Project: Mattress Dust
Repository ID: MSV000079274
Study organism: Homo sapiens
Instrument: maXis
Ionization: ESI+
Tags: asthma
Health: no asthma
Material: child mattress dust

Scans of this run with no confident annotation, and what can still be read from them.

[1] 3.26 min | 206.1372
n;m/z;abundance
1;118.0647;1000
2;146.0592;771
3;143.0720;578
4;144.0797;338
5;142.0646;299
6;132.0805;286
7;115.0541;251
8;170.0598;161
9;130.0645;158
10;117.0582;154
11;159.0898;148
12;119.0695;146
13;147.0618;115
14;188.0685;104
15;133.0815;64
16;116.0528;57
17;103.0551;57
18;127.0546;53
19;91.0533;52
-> Tentative composition C9H20NO4+. The call may need more than this one scan.

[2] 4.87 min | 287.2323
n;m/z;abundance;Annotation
1;184.1688;1000;C11H22NO+ (piece *CCCNC(=O)CCCCCCC)
2;127.1116;194;C8H15O+ (piece *C(=O)CCCCCCC)
3;185.1712;166;
4;128.1157;28;
-> [M+H]+ of C15H30N2O3, probably carboxymethyl-dimethyl-[3-(octanoylamino)propyl]azanium, CCCCCCCC(=O)NCCC[N+](C)(C)CC(=O)[O-]. (p = 0.82).
Chance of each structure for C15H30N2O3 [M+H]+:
  carboxymethyl-dimethyl-[3-(octanoylamino)propyl]azanium, CCCCCCCC(=O)NCCC[N+](C)(C)CC(=O)[O-] (82%)
  not listed (18%)

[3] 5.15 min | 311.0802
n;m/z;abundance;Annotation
1;156.0763;1000;C6H10N3O2+ (piece *Nc1cc(OC)nc(OC)n1)
2;156.0104;361;C6H6NO2S+ (piece *S(=O)(=O)c1ccc(N)cc1)
3;108.0439;342;C6H6NO+
4;154.0596;187;C6H8N3O2+ (piece *Nc1cc(OC)nc(OC)n1)
5;311.0790;183;precursor
6;173.0583;133;
7;218.0216;133;
8;245.1026;123;C12H13N4O2+
9;92.0502;86;C6H6N+ (piece *c1ccc(N)cc1)
10;230.0801;63;
11;157.0812;58;
12;127.0497;53;C5H7N2O2+
13;157.0110;47;
14;141.0532;44;
15;124.0511;42;C5H6N3O+
16;125.0577;38;
-> [M+H]+ of C12H14N4O4S, probably Sulfadimethoxine, COc1cc(NS(=O)(=O)c2ccc(N)cc2)nc(OC)n1. Class: Benzene and substituted derivatives. (p = 0.78).
Chance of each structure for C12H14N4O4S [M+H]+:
  Sulfadimethoxine, COc1cc(NS(=O)(=O)c2ccc(N)cc2)nc(OC)n1 (78%)
  sulphamoprine, COc1cc(OC)nc(NS(=O)(=O)c2ccc(N)cc2)n1 (9%)
  Sulfadoxine, COc1ncnc(NS(=O)(=O)c2ccc(N)cc2)c1OC (5%)
  not listed (8%)

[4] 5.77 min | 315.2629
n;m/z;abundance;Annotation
1;212.1999;1000;C13H26NO+
2;155.1423;125;C10H19O+
3;213.2025;122;
4;95.0825;38;
5;137.1346;25;
-> Tentatively 2-[3-(decanoylamino)propyl-dimethylazaniumyl]acetate, CCCCCCCCCC(=O)NCCC[N+](C)(C)CC(=O)[O-] (C17H34N2O3, [M+H]+). (p = 0.54).
Chance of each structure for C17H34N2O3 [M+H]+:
  2-[3-(decanoylamino)propyl-dimethylazaniumyl]acetate, CCCCCCCCCC(=O)NCCC[N+](C)(C)CC(=O)[O-] (54%)
  not listed (46%)

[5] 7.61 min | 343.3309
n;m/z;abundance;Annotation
1;282.2777;1000;C18H36NO+
2;283.2814;174;
3;326.3042;131;C20H40NO2+
4;255.2291;60;C16H31O2+
5;343.3310;27;precursor
6;327.3054;26;
-> C20H43N2O2+; most likely C20H42N2O2 as [M+H]+. No structure assigned. (p = 0.99).
Chance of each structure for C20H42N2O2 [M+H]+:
  N-[2-(2-hydroxyethylamino)ethyl]hexadecanamide, CCCCCCCCCCCCCCCC(=O)NCCNCCO (30%)
  CCCCCCCCCCCCCCCC(=O)N(CCN)CCO (in silico) (9%)
  not listed (61%)

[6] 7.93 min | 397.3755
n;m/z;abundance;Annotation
1;296.2928;1000;C19H38NO+
2;297.2986;200;
3;308.2919;132;C20H38NO+
4;309.2974;41;
5;379.3049;31;
-> Tentative composition C24H49N2O2+. This ion alone may not settle the call. (p = 0.83)

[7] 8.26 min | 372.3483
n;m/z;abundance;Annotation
1;283.2621;1000;C18H35O2+
2;310.3091;533;C20H40NO+
3;311.3135;195;
4;284.2664;169;
5;372.3466;126;precursor
6;354.3329;88;C22H44NO2+
7;313.2729;49;C19H37O3+
8;355.3405;35;
9;312.3159;25;
10;285.2669;23;
-> C22H46NO3+; most likely C22H45NO3 as [M+H]+. No structure assigned. (p = 0.82).
Chance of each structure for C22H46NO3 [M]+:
  2-hexadecanoyloxyethyl-(2-hydroxyethyl)-dimethylazanium, CCCCCCCCCCCCCCCC(=O)OCC[N+](C)(C)CCO (11%)
  not listed (89%)

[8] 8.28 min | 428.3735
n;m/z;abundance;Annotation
1;309.2780;1000;C20H37O2+
2;310.2812;277;
3;428.3732;106;precursor
4;311.2850;23;
-> Tentatively CCCCCCCCC=CCCCCCCCC(=O)OCC[N+](C)(CCO)CCO or a related isomer (C25H50NO4, [M]+). (p = 0.59).
Chance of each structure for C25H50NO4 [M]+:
  CCCCCCCCC=CCCCCCCCC(=O)OCC[N+](C)(CCO)CCO (59%)
  not listed (41%)
